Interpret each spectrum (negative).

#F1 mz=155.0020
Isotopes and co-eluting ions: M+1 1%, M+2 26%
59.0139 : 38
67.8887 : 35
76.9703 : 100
Ion formula probably C3H7O5S-. It comes off at 17.8 min. CE 77.
Annotated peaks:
59.0139 C2H3O2-
76.9703 CHO2S-
Possible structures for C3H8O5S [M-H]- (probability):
methyl 2,2-dihydroxyethanesulfonate, COS(=O)(=O)CC(O)O (0.14)
something else (0.86)

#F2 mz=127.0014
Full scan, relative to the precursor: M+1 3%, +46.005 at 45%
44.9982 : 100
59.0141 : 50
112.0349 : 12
Likely salt cluster ion: C3H4O4Na-. It comes off at 17.8 min. CE 77.

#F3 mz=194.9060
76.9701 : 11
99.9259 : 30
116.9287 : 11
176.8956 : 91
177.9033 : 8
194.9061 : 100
Reads as inorganic or metal-containing ion. It comes off at 17.8 min. CE 77.

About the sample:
Acquired on: Thermo Orbitrap Exploris 240
Preparation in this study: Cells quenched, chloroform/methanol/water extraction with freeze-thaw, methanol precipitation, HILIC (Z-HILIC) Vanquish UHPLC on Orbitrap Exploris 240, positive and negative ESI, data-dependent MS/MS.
Run type: pooled QC
Run details: material: Bacterial cells
Data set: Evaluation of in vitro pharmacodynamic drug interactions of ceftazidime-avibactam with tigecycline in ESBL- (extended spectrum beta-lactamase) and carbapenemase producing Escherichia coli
